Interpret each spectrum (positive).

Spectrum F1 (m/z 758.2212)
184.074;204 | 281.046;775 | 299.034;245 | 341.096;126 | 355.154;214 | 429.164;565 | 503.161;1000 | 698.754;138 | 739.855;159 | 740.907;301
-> Reads as siloxane background ion. This scan alone may not settle the call. Elutes at 87.8 min.

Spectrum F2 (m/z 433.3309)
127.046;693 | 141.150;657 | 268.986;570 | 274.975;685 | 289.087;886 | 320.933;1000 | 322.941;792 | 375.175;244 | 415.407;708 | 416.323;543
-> Best ion formula, uncertain: C27H45O4+. This scan alone may not settle the call. Much of the strong signal is not assigned to this ion. Elutes at 87.9 min.

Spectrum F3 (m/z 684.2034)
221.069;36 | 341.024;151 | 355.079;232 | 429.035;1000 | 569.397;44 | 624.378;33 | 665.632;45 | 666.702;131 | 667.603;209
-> Reads as siloxane background ion. This scan alone may not settle the call. Elutes at 88.0 min.

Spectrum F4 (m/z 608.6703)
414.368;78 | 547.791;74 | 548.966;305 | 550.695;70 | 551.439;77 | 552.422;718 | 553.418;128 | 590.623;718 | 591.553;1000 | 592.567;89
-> Best ion formula, uncertain: C41H86NO+. This scan alone may not settle the call. Elutes at 88.0 min.

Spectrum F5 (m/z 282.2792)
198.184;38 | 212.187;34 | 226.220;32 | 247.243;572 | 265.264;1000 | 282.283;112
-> Losses from the precursor: H2O + NH3 to 247.243. Best ion formula, uncertain: C18H36NO+. Much of the strong signal is not assigned to this ion. Elutes at 88.0 min.

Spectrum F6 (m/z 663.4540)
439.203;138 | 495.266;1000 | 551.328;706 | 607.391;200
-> Losses from the precursor: C4H8 to 607.391. [M+H]+ of C42H63O4P; best candidate, uncertain: Tris(2,4-di-tert-butylphenyl)phosphate, CC(C)(C)c1ccc(OP(=O)(Oc2ccc(C(C)(C)C)cc2C(C)(C)C)Oc2ccc(C(C)(C)C)cc2C(C)(C)C)c(C(C)(C)C)c1. Class: Organic phosphoric acids and derivatives. Elutes at 88.2 min.
Candidates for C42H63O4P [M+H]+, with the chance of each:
  Tris(2,4-di-tert-butylphenyl)phosphate, CC(C)(C)c1ccc(OP(=O)(Oc2ccc(C(C)(C)C)cc2C(C)(C)C)Oc2ccc(C(C)(C)C)cc2C(C)(C)C)c(C(C)(C)C)c1 (0.54)
  tris(3,5-ditert-butylphenyl) phosphate, CC(C)(C)c1cc(OP(=O)(Oc2cc(C(C)(C)C)cc(C(C)(C)C)c2)Oc2cc(C(C)(C)C)cc(C(C)(C)C)c2)cc(C(C)(C)C)c1 (0.04)
  none of these (0.42)

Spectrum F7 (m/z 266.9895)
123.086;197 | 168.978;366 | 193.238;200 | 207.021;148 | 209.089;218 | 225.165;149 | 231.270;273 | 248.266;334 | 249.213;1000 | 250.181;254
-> Reads as inorganic or metal-containing ion. This scan alone may not settle the call. Elutes at 88.3 min.

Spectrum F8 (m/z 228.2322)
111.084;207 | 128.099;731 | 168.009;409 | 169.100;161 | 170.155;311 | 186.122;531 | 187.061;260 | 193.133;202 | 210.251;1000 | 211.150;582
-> Best ion formula, uncertain: C14H30NO+. Much of the strong signal is not assigned to this ion. Elutes at 88.4 min.

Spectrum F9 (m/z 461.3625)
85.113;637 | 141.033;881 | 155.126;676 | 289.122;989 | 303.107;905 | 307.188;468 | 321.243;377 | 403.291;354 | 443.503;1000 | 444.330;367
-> Best ion formula, uncertain: C29H49O4+. This scan alone may not settle the call. Much of the strong signal is not assigned to this ion. Elutes at 88.4 min.

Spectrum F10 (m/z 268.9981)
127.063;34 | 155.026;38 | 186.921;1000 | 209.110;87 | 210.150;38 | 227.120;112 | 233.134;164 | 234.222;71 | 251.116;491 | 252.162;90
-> Reads as salt cluster ion (C6H9O6Na4+). This scan alone may not settle the call. Elutes at 88.4 min.

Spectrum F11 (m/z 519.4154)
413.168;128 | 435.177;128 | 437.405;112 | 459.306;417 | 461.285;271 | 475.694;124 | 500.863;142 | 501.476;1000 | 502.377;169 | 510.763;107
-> Best ion formula, uncertain: C31H55N2O4+. This scan alone may not settle the call. Elutes at 88.4 min.

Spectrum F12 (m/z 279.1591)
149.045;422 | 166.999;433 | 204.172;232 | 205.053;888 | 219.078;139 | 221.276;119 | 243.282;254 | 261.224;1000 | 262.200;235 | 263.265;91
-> Ion formula C16H23O4+; adduct and structure open. This scan alone may not settle the call. Much of the strong signal is not assigned to this ion. Elutes at 88.7 min.

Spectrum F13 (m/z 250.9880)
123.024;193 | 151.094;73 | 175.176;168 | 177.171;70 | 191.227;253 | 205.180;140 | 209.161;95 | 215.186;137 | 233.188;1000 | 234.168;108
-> Reads as inorganic or metal-containing ion. This scan alone may not settle the call. Elutes at 88.8 min.

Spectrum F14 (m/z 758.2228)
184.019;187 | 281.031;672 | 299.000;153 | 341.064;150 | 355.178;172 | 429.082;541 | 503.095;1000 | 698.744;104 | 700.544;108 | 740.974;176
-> Reads as siloxane background ion. This scan alone may not settle the call. Elutes at 88.8 min.

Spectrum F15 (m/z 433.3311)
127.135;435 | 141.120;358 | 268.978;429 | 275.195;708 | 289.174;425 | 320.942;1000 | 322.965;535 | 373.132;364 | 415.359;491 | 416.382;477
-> Best ion formula, uncertain: C27H45O4+. Much of the strong signal is not assigned to this ion. Elutes at 89.0 min.

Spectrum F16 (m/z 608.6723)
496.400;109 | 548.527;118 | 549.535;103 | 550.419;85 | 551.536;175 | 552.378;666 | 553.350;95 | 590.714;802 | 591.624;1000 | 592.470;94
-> Best ion formula, uncertain: C41H86NO+. This scan alone may not settle the call. Elutes at 89.0 min.

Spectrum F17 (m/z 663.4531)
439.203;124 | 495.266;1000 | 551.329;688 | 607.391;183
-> Losses from the precursor: C4H8 to 607.391. [M+H]+ of C42H63O4P; best candidate, uncertain: Tris(2,4-di-tert-butylphenyl)phosphate, CC(C)(C)c1ccc(OP(=O)(Oc2ccc(C(C)(C)C)cc2C(C)(C)C)Oc2ccc(C(C)(C)C)cc2C(C)(C)C)c(C(C)(C)C)c1. Class: Organic phosphoric acids and derivatives. Elutes at 89.2 min.
Candidates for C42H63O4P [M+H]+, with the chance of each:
  Tris(2,4-di-tert-butylphenyl)phosphate, CC(C)(C)c1ccc(OP(=O)(Oc2ccc(C(C)(C)C)cc2C(C)(C)C)Oc2ccc(C(C)(C)C)cc2C(C)(C)C)c(C(C)(C)C)c1 (0.54)
  tris(3,5-ditert-butylphenyl) phosphate, CC(C)(C)c1cc(OP(=O)(Oc2cc(C(C)(C)C)cc(C(C)(C)C)c2)Oc2cc(C(C)(C)C)cc(C(C)(C)C)c2)cc(C(C)(C)C)c1 (0.04)
  none of these (0.42)

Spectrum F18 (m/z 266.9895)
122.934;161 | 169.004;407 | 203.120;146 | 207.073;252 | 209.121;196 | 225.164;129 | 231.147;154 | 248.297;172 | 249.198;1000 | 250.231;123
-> Reads as inorganic or metal-containing ion. This scan alone may not settle the call. Elutes at 89.3 min.

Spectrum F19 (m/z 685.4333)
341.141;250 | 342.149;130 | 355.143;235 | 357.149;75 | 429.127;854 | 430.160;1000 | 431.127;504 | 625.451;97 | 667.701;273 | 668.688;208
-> Ion formula C42H63NaO4P+; adduct and structure open. Another ion of the same compound would help confirm this. Elutes at 89.4 min.

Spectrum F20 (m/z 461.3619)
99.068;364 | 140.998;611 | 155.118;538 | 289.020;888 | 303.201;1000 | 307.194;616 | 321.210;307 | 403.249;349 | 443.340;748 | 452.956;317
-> Best ion formula, uncertain: C29H49O4+. This scan alone may not settle the call. Much of the strong signal is not assigned to this ion. Elutes at 89.4 min.

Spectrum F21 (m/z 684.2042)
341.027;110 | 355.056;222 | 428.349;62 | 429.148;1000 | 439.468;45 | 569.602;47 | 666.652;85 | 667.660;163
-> Reads as siloxane background ion. This scan alone may not settle the call. Elutes at 89.4 min.

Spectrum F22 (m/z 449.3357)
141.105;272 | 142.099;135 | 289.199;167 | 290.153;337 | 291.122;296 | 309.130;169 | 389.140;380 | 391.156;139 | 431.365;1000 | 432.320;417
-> Best ion formula, uncertain: C26H45N2O4+. This scan alone may not settle the call. Elutes at 89.5 min.

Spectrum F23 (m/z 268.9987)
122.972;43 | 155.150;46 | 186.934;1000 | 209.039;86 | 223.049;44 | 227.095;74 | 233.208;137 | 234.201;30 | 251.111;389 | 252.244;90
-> Reads as salt cluster ion (C6H9O6Na4+). This scan alone may not settle the call. Elutes at 89.6 min.

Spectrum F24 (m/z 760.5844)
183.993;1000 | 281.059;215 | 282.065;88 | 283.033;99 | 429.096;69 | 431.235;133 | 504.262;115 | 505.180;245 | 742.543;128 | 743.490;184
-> Best ion formula, uncertain: C42H83NO8P+. Elutes at 89.7 min.

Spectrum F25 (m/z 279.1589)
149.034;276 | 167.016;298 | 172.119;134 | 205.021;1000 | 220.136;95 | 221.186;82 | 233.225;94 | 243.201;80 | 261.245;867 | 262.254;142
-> Ion formula C16H23O4+; adduct and structure open. This scan alone may not settle the call. Much of the strong signal is not assigned to this ion. Elutes at 89.7 min.

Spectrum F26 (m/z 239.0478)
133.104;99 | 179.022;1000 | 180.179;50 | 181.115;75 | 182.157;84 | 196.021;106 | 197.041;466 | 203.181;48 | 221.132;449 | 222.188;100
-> Reads as inorganic or metal-containing ion. This scan alone may not settle the call. Elutes at 89.7 min.

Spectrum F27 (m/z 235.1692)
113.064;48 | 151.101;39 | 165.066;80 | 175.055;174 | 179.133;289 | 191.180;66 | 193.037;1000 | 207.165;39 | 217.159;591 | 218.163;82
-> Losses from the precursor: H2O to 217.159. Best ion formula, uncertain: C15H23O2+. Much of the strong signal is not assigned to this ion. Elutes at 89.7 min.

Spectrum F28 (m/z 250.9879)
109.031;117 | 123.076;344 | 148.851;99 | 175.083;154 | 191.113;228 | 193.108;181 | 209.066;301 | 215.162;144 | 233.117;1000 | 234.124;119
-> Reads as inorganic or metal-containing ion. This scan alone may not settle the call. Elutes at 89.8 min.

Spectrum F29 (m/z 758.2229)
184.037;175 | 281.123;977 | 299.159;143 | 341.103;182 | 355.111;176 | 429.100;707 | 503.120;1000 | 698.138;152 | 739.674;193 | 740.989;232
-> Reads as siloxane background ion. This scan alone may not settle the call. Elutes at 89.8 min.

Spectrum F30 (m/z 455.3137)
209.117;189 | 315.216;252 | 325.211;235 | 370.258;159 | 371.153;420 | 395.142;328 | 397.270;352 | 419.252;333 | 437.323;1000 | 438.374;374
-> Best ion formula, uncertain: C27H44NaO4+. This scan alone may not settle the call. Elutes at 90.0 min.

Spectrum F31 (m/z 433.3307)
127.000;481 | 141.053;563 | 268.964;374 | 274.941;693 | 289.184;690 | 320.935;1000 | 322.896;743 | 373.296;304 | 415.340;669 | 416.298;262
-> Best ion formula, uncertain: C27H45O4+. This scan alone may not settle the call. Much of the strong signal is not assigned to this ion. Elutes at 90.0 min.

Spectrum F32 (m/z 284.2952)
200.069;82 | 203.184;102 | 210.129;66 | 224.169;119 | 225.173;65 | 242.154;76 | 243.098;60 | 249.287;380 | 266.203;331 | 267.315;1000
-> Best ion formula, uncertain: C18H38NO+. Elutes at 90.0 min.

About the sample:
Source: Homo sapiens
Mass spectrometer: LTQ Orbitrap Velos
Treatment: MERS-CoV delta16 mutant infection
Method: lipidomics, positive mode
Time: 18 hours
Material: Calu-3 2B4 cells
Project: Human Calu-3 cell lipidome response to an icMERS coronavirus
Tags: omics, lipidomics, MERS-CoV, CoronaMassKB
